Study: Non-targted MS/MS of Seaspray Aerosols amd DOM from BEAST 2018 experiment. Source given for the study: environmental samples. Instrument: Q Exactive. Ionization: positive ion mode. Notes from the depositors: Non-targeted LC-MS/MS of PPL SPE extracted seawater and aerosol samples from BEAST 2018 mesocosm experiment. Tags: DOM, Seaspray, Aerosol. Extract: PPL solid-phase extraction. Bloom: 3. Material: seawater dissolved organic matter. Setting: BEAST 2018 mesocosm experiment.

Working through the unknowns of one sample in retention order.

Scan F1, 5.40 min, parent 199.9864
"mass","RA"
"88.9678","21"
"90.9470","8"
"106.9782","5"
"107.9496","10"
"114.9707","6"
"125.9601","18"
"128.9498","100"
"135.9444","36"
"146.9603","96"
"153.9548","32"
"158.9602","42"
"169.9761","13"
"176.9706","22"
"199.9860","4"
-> Likely inorganic or metal-containing ion. (p = 0.80)

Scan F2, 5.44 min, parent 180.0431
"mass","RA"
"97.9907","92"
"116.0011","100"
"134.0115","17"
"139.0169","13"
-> Likely calcium adduct ion: CaC6H10N3O+. (p = 0.79)

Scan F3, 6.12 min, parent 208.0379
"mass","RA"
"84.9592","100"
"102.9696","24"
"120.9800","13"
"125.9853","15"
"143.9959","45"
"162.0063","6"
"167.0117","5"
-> Likely calcium adduct ion: CaC7H10N3O2+. (p = 0.80)

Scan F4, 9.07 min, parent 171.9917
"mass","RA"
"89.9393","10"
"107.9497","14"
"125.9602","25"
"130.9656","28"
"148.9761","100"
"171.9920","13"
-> Likely inorganic or metal-containing ion. (p = 0.80)

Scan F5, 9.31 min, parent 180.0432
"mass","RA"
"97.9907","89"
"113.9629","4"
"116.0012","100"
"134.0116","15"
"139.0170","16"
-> Likely calcium adduct ion: CaC6H10N3O+. (p = 0.79)

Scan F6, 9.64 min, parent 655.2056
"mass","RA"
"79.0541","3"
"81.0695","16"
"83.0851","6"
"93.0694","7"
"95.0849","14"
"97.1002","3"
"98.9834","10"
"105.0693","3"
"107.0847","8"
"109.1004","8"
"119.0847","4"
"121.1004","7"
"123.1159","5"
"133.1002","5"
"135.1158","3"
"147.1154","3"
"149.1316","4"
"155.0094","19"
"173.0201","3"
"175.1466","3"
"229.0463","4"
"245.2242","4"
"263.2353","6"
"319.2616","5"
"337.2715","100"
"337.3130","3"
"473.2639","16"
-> Not annotated.

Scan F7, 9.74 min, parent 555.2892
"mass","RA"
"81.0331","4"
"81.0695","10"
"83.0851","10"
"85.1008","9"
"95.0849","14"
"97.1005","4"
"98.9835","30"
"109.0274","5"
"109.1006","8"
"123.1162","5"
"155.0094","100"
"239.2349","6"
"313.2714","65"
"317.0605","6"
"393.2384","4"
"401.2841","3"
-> Probably LPI 16:0, C25H49O12P, as [M+H-H2O]+. (p = 0.82).
Fragment ions: 81.0331: C5H5O+; 81.0695: C6H9+; 83.0851: C6H11+; 85.1008: C6H13+; 95.0849: C7H11+; 98.9835: H4O4P+; 109.0274: C6H5O2+; 109.1006: C8H13+; 123.1162: C9H15+; 155.0094: C3H8O5P+; 239.2349: C16H31O+; 313.2714: C19H37O3+; 317.0605: C9H18O10P+; 393.2384: C19H38O6P+

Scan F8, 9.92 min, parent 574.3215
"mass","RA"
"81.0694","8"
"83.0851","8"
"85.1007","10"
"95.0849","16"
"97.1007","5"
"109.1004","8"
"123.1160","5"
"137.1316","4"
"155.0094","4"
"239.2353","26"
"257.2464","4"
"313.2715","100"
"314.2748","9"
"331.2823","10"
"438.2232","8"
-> Tentatively the lipid SQMG 16:0 (C25H48O11S, [M+NH4]+). (p = 0.59).
Fragment ions: 81.0694: C6H9+; 83.0851: C6H11+; 85.1007: C6H13+; 95.0849: C7H11+; 97.1007: C7H13+; 109.1004: C8H13+; 123.1160: C9H15+; 137.1316: C10H17+; 239.2353: C16H31O+; 313.2715: C19H37O3+; 331.2823: C19H39O4+

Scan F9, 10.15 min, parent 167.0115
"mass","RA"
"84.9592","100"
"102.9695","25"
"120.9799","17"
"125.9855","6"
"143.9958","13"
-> Likely inorganic or metal-containing ion. (p = 0.80)

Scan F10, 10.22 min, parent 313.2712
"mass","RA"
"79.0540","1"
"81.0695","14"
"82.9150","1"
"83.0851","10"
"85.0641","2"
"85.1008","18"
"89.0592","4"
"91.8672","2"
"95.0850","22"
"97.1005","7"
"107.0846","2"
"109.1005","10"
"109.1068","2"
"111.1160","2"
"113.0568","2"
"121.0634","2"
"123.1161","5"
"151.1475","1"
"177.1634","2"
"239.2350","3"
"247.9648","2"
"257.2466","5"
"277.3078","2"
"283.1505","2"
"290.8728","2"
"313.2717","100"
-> Probably MG 16:0, C19H38O4, as [M+H-H2O]+. (p = 0.75).
Fragment ions: 79.0540: C6H7+; 81.0695: C6H9+; 83.0851: C6H11+; 85.0641: C5H9O+; 85.1008: C6H13+; 95.0850: C7H11+; 97.1005: C7H13+; 107.0846: C8H11+; 109.1005: C8H13+; 111.1160: C8H15+; 121.0634: C8H9O+; 123.1161: C9H15+; 151.1475: C11H19+; 239.2350: C16H31O+; 257.2466: C16H33O2+; 313.2717: precursor

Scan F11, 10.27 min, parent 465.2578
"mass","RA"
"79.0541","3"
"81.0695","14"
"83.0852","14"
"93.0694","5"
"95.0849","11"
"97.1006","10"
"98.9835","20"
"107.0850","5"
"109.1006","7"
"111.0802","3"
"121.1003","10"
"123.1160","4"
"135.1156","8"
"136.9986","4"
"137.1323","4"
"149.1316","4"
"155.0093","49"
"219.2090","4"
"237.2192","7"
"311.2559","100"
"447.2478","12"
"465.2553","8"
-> Ion formula probably C22H42O8P+. (p = 0.81).
Fragment ions: 81.0695: C6H9+; 83.0852: C6H11+; 93.0694: C7H9+; 95.0849: C7H11+; 97.1006: C7H13+; 98.9835: H4O4P+; 107.0850: C8H11+; 109.1006: C8H13+; 121.1003: C9H13+; 123.1160: C9H15+; 135.1156: C10H15+; 136.9986: C3H6O4P+; 149.1316: C11H17+; 155.0093: C3H8O5P+; 219.2090: C16H27+; 237.2192: C16H29O+; 311.2559: C19H35O3+; 447.2478: C22H40O7P+; 465.2553: precursor

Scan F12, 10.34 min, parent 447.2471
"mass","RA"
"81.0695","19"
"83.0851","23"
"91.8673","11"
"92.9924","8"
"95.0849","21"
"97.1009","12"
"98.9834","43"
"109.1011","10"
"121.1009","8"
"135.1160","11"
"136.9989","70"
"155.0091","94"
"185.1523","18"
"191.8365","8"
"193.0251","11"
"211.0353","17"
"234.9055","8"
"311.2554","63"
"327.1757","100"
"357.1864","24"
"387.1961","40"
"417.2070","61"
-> Ion formula probably C22H40O7P+. This ion alone may not settle the call. (p = 0.78).
Fragment ions: 81.0695: C6H9+; 83.0851: C6H11+; 95.0849: C7H11+; 97.1009: C7H13+; 98.9834: H4O4P+; 109.1011: C8H13+; 121.1009: C9H13+; 135.1160: C10H15+; 136.9989: C3H6O4P+; 155.0091: C3H8O5P+; 185.1523: C11H21O2+; 193.0251: C6H10O5P+; 211.0353: C6H12O6P+; 311.2554: C19H35O3+

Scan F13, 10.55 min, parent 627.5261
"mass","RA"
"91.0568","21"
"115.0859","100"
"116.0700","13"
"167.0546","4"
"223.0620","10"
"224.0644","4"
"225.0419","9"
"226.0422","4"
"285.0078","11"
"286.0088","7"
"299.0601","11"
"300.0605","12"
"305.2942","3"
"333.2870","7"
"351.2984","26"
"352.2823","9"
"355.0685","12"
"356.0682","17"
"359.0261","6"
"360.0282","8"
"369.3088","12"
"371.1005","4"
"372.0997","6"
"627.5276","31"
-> Ion formula probably C36H71N2O6+. (p = 0.64).
Fragment ions: 115.0859: C5H11N2O+; 116.0700: C5H10NO2+; 333.2870: C21H37N2O+; 351.2984: C21H39N2O2+; 352.2823: C21H38NO3+; 369.3088: C21H41N2O3+; 627.5276: precursor

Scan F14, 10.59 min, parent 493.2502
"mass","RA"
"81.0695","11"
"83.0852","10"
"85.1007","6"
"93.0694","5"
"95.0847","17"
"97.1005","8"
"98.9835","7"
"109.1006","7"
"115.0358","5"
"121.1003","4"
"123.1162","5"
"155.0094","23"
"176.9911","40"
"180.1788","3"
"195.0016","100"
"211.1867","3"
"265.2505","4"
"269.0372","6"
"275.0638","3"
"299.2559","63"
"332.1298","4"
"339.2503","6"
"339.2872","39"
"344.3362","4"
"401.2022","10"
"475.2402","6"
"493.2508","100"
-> Probably LPG 15:0, C21H43O9P, as [M+Na]+. (p = 0.90).
Fragment ions: 81.0695: C6H9+; 83.0852: C6H11+; 85.1007: C6H13+; 93.0694: C7H9+; 95.0847: C7H11+; 97.1005: C7H13+; 109.1006: C8H13+; 115.0358: C3H8NaO3+; 123.1162: C9H15+; 176.9911: C3H7NaO5P+; 195.0016: C3H9NaO6P+; 265.2505: C18H33O+; 269.0372: C6H15NaO8P+; 299.2559: C18H35O3+; 339.2503: C20H35O4+; 401.2022: C18H35NaO6P+; 475.2402: C21H41NaO8P+; 493.2508: precursor

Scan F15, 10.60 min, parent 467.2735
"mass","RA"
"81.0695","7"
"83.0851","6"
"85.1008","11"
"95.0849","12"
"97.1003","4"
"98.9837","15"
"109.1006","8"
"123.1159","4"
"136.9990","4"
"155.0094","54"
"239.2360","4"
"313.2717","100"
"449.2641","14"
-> Ion formula probably C22H44O8P+. (p = 0.68).
Fragment ions: 81.0695: C6H9+; 83.0851: C6H11+; 85.1008: C6H13+; 95.0849: C7H11+; 97.1003: C7H13+; 98.9837: H4O4P+; 109.1006: C8H13+; 155.0094: C3H8O5P+; 239.2360: C16H31O+; 313.2717: C19H37O3+; 449.2641: C22H42O7P+
